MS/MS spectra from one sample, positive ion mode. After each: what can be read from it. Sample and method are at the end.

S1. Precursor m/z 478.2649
strong (>30%): 155.0702 433.2065 [C20H33O10+ (C2H7N lost)]
medium (5-30%): 173.0808 217.1070 111.0443 [C6H7O2+] 156.0736 389.1805 [C18H29O9+ (C4H11NO lost)] 83.0497 [C5H7O+]
weak (<5%): 434.2083
-> Ion C22H40NO10+, likely [M+NH4]+ of C22H36O10; structure open. A better scan would help confirm this. (p = 0.78). RT = 246 s

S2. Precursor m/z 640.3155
strong (>30%): 155.0702 173.0808 217.1069 389.1803 [C18H29O9+] 261.1331 [C12H21O6+]
medium (5-30%): 111.0443 [C6H7O2+] 605.2801 [C28H45O14+ (H2O + NH3 lost)] 433.2068 [C20H33O10+] 390.1836 353.1355 156.0736 174.0842 345.1541 [C16H25O8+] 289.1118 [C9H21O10+] 218.1102 606.2838 129.0547 [C6H9O3+]
weak (<5%): 262.1367
-> Ion C28H50NO15+, likely [M+NH4]+ of C28H46O15; structure open. A better scan would help confirm this. (p = 0.73). RT = 248 s

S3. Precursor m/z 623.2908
strong (>30%): 155.0701 173.0808 217.1068 389.1801 [C18H29O9+]
medium (5-30%): 261.1330 [C12H21O6+] 111.0443 [C6H7O2+] 156.0736 605.2798 [C28H45O14+ (H2O lost)] 390.1835 174.0841 433.2065 [C20H33O10+] 83.0496 [C5H7O+] 345.1539 [C16H25O8+] 129.0547 [C6H9O3+]
weak (<5%): 218.1102
-> Ion C28H47O15+, likely [M+H]+ of C28H46O15; structure open. (p = 0.79). RT = 247 s

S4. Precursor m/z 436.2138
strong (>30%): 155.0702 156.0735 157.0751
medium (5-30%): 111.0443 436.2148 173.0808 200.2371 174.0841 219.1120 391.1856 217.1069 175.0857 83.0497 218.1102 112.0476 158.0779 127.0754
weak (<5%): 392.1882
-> Probably not a sample metabolite as such: magnesium adduct ion, MgC16H34N3O9+. (p = 0.76). RT = 247 s

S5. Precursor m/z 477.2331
strong (>30%): 155.0702
medium (5-30%): 173.0808 217.1069 111.0443 [C6H7O2+] 477.2327 [C22H37O11+ (precursor)] 156.0735 389.1803 [C18H29O9+ (C4H8O2 lost)] 83.0497 [C5H7O+] 433.2068 [C20H33O10+ (C2H4O lost)] 261.1329 [C12H21O6+]
weak (<5%): 127.0754 [C7H11O2+]
-> Ion C22H37O11+, likely [M+H]+ of C22H36O11; structure open. (p = 0.79). RT = 249 s.
Structure candidates for C22H36O11 [M+H]+, most likely first: O=C1CCCCC(=O)OCCOCCOC(=O)CCCCC(=O)OCCOCCOCCO1 (in silico), p=0.20 | not listed, p=0.80

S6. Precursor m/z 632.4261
strong (>30%): 200.2372 [C13H30N+] 103.0757 [C5H11O2+] 147.1015 [C7H15O3+] 87.0446 [C4H7O2+] 129.0911 [C7H13O2+]
medium (5-30%): 85.0653 [C5H9O+] 173.1172 [C9H17O3+] 201.2406 89.0602 [C4H9O2+] 289.0362 288.0286 133.0859 117.0912 [C6H13O2+] 377.0894
weak (<5%): 271.0261 104.0790 179.0000 131.1066 [C7H15O2+]
-> Tentative composition C29H62NO13+. A better scan would help confirm this. (p = 0.86). RT = 249 s

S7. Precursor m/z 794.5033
strong (>30%): 103.0757 [C5H11O2+] 89.0602 [C4H9O2+]
medium (5-30%): 147.1015 [C7H15O3+] 133.0860 87.0446 [C4H7O2+] 117.0912 [C6H13O2+] 794.5089 [C36H76NO17+ (precursor)] 104.0790
weak (<5%): 113.0600 [C6H9O2+]
-> Tentative composition C36H76NO17+. (p = 0.78). RT = 247 s.
Structure candidates for C36H72O17 [M+NH4]+, most likely first: C=CCOCCOCCOCCOCCOCCOCCOCCOCCOCCOCCOCCOCCOCCOCCOCCOCCOC, p=0.39 | C=COCCCOCCOCCOCCOCCOCCOCCOCCOCCOCCOCCOCCOCCOCCOCCOCCOC, p=0.06 | not listed, p=0.55

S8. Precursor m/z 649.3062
strong (>30%): 155.0701
medium (5-30%): 217.1068 173.0807 111.0443 [C6H7O2+] 649.3054 [C30H49O15+ (precursor)] 156.0735 83.0497 [C5H7O+] 103.0757 [C5H11O2+]
weak (<5%): 127.0754 [C7H11O2+] 129.0547 [C6H9O3+] 89.0602 [C4H9O2+]
-> Tentative composition C30H49O15+. (p = 0.66). RT = 249 s.
Structure candidates for C30H48O15 [M+H]+, most likely first: O=C1CCCCC(=O)OCCOCCOC(=O)CCCCC(=O)OCCOCCOC(=O)CCCCC(=O)OCCOCCO1 (in silico), p=0.22 | not listed, p=0.78

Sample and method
Species: Homo sapiens
Instrument: Q Exactive
Study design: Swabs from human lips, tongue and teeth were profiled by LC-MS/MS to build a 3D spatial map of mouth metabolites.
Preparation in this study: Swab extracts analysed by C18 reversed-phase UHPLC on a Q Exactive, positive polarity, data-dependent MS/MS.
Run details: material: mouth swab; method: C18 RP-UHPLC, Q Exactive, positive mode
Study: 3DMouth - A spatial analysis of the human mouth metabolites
